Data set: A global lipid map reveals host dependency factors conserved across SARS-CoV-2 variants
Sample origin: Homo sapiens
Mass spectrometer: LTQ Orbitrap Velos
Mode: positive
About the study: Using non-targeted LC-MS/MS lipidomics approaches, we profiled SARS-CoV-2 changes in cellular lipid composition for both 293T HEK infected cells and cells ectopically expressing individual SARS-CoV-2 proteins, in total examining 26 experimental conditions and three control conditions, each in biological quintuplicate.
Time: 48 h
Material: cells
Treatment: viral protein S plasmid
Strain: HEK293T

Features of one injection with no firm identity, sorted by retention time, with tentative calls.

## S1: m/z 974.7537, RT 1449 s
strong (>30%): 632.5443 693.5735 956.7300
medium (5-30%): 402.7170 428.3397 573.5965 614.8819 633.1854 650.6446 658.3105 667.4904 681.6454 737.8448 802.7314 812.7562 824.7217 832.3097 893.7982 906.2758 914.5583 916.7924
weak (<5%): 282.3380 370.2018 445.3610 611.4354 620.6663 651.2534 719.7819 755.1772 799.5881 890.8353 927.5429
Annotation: Best ion formula, uncertain: C54H104NO13+.

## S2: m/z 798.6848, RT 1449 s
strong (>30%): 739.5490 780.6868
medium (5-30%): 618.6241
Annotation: Best ion formula, uncertain: C47H92NO8+. A better scan would help confirm this. Some main peaks are unassigned, so the spectrum may be mixed.

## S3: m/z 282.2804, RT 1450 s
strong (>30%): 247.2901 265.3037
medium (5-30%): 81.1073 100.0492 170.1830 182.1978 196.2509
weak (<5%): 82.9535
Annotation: Best ion formula, uncertain: C18H36NO+. Some main peaks are unassigned, so the spectrum may be mixed.

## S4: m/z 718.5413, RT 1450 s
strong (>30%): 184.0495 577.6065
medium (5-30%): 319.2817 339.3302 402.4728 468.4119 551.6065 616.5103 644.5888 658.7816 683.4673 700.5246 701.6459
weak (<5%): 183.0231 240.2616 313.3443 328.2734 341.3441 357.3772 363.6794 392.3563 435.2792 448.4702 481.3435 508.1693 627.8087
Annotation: Best ion formula, uncertain: C39H77NO8P+.

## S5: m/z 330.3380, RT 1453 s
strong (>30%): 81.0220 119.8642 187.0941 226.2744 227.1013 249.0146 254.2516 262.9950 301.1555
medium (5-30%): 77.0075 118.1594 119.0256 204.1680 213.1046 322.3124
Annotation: Best ion formula, uncertain: C20H44NO2+. Some main peaks are unassigned, so the spectrum may be mixed.

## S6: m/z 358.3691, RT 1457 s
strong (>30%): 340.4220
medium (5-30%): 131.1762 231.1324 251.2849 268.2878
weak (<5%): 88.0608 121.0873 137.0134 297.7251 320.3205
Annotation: Best ion formula, uncertain: C22H48NO2+.

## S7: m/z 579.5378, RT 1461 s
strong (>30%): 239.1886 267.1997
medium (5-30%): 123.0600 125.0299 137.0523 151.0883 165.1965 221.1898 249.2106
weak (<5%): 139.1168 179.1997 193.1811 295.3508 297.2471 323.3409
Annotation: Ion formula C37H71O4+; adduct and structure open. A better scan would help confirm this.

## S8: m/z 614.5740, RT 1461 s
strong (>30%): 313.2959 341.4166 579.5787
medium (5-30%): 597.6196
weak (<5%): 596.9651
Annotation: Best ion formula, uncertain: C37H76NO5+. A better scan would help confirm this.

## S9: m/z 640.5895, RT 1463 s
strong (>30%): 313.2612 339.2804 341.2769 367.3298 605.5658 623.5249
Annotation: Best ion formula, uncertain: C39H78NO5+. Some main peaks are unassigned, so the spectrum may be mixed.

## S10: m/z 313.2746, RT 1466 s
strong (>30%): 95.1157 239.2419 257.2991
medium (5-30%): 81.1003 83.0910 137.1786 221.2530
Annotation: Ion formula C19H37O3+; adduct and structure open. A better scan would help confirm this. Some main peaks are unassigned, so the spectrum may be mixed.

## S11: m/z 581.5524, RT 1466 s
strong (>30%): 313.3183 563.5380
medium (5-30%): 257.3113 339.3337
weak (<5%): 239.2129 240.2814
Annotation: Best ion formula, uncertain: C37H73O4+.

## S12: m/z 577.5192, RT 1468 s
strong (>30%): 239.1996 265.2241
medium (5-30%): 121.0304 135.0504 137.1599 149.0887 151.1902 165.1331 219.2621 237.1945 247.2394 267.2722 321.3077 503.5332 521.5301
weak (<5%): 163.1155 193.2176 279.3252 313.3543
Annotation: Best ion formula, uncertain: C37H69O4+. A better scan would help confirm this.

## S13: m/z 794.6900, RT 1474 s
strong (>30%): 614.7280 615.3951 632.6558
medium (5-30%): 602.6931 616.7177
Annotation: Ion formula C48H92NO7+; adduct and structure open. A better scan would help confirm this. Some main peaks are unassigned, so the spectrum may be mixed.

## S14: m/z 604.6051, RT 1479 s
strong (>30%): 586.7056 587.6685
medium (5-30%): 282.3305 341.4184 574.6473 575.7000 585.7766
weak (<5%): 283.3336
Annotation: Ion formula C40H78NO2+; adduct and structure open. A better scan would help confirm this. Some main peaks are unassigned, so the spectrum may be mixed.

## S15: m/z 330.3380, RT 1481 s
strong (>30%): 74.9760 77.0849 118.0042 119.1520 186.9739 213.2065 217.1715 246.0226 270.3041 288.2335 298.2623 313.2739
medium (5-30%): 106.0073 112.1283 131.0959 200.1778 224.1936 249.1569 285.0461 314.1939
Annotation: Best ion formula, uncertain: C20H44NO2+. Some main peaks are unassigned, so the spectrum may be mixed.
